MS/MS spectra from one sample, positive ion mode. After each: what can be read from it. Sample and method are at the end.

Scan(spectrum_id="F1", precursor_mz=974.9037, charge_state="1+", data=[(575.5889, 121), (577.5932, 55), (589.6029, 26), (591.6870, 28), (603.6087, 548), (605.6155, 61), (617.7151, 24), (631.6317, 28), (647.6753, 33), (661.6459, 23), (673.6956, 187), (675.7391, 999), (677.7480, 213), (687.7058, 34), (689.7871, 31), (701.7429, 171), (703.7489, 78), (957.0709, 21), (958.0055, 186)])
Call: Composition C62H120NO6+; not identified further. This scan alone may not settle the call. RT 73.2 min.

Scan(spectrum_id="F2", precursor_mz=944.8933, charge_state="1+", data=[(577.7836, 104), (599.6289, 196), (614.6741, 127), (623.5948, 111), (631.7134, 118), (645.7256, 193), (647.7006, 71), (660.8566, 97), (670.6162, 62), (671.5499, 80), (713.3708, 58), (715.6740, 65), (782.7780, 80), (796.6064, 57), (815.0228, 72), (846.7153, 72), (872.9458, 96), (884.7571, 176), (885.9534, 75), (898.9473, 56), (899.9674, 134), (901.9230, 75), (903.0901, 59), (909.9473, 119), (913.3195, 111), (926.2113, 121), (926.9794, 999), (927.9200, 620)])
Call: Best ion formula, uncertain: C61H118NO5+. This scan alone may not settle the call. RT 73.4 min.

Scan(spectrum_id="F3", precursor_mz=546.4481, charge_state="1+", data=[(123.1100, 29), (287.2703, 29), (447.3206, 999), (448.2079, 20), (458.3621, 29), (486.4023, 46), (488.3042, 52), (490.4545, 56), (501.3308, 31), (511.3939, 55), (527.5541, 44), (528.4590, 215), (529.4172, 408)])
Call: Best ion formula, uncertain: C34H60NO4+. This scan alone may not settle the call. Much of the strong signal is not assigned to this ion. RT 73.1 min.

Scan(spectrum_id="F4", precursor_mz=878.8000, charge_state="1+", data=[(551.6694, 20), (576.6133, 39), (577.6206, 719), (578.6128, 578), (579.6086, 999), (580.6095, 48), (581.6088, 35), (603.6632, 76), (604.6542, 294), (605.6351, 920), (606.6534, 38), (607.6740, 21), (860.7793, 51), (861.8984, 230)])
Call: Best ion formula, uncertain: C55H106NO6+. What was isolated is the M+2 isotope of that ion. RT 73.5 min.

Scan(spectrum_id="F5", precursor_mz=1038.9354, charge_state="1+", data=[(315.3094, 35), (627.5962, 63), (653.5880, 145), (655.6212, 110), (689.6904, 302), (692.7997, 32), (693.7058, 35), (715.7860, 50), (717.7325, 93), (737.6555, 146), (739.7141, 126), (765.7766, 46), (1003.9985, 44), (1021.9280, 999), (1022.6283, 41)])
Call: Best ion formula, uncertain: C67H124NO6+. Much of the strong signal is not assigned to this ion. RT 73.2 min.

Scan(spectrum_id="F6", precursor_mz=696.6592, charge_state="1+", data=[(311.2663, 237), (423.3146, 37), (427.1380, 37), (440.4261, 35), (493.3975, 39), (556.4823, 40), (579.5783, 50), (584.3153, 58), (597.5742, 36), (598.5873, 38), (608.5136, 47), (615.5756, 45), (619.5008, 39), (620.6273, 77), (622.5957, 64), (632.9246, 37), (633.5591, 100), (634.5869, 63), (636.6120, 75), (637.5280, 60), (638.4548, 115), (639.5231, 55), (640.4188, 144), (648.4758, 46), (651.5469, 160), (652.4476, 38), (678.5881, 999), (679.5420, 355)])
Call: Likely inorganic or metal-containing ion. (p = 0.65). RT 73.6 min.

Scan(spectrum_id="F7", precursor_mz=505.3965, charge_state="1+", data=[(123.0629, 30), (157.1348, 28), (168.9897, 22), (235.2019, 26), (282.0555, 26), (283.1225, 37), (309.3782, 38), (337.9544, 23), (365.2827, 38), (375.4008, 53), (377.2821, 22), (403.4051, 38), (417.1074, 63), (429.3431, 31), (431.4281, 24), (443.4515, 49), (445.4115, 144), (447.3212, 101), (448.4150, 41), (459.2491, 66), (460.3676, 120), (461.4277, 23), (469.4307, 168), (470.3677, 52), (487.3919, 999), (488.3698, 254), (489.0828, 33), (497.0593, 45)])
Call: Best ion formula, uncertain: C30H53N2O4+. RT 73.3 min.

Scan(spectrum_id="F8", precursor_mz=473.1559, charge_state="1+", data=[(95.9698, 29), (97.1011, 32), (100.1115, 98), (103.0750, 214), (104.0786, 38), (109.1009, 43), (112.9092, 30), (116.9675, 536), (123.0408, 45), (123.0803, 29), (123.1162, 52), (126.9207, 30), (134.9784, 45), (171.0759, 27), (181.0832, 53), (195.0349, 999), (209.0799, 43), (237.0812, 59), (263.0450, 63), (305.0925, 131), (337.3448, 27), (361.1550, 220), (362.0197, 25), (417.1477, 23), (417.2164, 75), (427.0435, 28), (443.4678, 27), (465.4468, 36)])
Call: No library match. No formula scored well. Small ions: 123.1162 C9H15+, 103.0750 C5H11O2+, 100.1115 C6H14N+. RT 73.0 min.

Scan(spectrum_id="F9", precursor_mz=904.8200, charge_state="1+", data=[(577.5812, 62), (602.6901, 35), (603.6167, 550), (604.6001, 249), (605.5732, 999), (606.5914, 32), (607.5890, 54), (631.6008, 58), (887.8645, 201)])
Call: Best ion formula, uncertain: C57H108NO6+. What was isolated is the M+2 isotope of that ion. (p = 0.80). RT 73.3 min.

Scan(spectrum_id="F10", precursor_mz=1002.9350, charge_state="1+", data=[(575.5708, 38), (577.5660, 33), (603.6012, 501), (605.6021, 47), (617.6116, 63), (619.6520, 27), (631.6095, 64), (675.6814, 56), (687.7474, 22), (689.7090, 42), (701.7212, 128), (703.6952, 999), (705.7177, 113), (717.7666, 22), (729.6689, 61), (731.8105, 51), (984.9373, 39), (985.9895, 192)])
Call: Best ion formula, uncertain: C64H124NO6+. RT 73.7 min.
Peak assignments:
  703.6952 C47H91O3+
  729.6689 C48H89O4+

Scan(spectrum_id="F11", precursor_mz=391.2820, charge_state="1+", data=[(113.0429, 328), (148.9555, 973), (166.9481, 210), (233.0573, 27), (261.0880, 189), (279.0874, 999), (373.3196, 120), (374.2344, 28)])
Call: Best ion formula, uncertain: C24H39O4+. This scan alone may not settle the call. Much of the strong signal is not assigned to this ion. RT 73.4 min.

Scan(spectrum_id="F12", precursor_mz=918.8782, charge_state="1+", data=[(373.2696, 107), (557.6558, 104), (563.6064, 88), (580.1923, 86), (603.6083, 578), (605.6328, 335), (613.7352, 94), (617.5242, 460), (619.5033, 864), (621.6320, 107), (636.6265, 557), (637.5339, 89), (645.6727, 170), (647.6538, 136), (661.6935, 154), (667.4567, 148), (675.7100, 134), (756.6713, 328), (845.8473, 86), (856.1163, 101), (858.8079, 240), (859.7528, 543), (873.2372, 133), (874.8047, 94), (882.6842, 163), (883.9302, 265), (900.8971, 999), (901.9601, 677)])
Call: Best ion formula, uncertain: C59H116NO5+. This scan alone may not settle the call. RT 73.2 min.

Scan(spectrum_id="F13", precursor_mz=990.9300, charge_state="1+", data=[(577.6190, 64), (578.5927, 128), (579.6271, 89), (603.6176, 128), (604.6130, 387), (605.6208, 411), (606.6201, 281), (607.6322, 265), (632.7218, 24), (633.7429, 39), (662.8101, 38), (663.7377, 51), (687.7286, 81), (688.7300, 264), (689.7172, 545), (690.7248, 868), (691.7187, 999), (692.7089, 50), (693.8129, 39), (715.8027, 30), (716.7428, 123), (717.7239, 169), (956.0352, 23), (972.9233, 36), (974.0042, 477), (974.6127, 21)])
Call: Best ion formula, uncertain: C63H122NO6+. What was isolated is the M+2 isotope of that ion. (p = 0.61). RT 73.4 min.

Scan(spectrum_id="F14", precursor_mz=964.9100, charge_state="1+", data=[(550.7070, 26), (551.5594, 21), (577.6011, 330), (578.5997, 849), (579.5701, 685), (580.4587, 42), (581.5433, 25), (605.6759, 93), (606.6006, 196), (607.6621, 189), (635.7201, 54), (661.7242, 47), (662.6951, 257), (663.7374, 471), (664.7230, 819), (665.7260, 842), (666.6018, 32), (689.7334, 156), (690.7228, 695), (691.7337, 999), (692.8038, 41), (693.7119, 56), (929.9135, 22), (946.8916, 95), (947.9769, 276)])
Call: Best ion formula, uncertain: C61H120NO6+. What was isolated is the M+2 isotope of that ion. RT 73.4 min.

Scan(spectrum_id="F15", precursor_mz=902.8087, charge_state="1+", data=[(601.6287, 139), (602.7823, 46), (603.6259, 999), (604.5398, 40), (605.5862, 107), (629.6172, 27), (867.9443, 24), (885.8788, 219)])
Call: Composition C57H108NO6+; not identified further. Class: Glycerolipids. This scan alone may not settle the call. (p = 0.98). RT 73.6 min.
Peak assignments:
  601.6287 C42H81O+
  605.5862 C40H77O3+

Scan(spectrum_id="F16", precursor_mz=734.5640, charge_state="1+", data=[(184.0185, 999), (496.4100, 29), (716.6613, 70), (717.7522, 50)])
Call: Best ion formula, uncertain: C40H81NO8P+. This scan alone may not settle the call. Much of the strong signal is not assigned to this ion. RT 73.7 min.

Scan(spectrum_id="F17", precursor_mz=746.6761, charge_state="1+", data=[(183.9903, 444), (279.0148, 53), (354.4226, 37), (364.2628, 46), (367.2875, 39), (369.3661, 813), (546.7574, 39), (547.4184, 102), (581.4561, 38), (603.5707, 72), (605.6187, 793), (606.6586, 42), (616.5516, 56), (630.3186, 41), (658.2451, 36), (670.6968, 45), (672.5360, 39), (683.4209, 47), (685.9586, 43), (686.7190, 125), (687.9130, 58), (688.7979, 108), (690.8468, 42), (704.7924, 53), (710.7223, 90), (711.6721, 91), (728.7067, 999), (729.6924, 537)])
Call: Best ion formula, uncertain: C51H88NO2+. RT 73.1 min.

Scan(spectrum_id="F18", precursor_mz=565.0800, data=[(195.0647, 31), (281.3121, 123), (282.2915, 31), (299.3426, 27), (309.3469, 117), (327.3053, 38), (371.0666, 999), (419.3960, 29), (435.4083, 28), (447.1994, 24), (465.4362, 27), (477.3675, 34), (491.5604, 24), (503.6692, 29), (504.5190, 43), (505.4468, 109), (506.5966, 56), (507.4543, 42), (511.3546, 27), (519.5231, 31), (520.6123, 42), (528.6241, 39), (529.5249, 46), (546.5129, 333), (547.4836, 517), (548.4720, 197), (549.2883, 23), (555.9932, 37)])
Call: Best ion formula, uncertain: C16H27N2O16P2+. This scan alone may not settle the call. RT 73.7 min.

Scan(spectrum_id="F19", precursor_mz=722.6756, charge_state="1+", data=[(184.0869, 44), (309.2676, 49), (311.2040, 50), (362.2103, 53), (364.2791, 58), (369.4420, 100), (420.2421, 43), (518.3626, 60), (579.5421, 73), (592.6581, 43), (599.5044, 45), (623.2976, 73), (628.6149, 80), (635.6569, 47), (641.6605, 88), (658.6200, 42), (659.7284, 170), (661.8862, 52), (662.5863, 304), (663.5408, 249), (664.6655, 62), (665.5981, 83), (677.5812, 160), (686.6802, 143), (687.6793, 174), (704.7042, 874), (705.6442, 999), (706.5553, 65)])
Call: Best ion formula, uncertain: C49H88NO2+. RT 73.7 min.

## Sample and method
Source: Mus musculus
Mass spectrometer: LTQ Orbitrap Velos
Material: lung
Time: 4 days
Method: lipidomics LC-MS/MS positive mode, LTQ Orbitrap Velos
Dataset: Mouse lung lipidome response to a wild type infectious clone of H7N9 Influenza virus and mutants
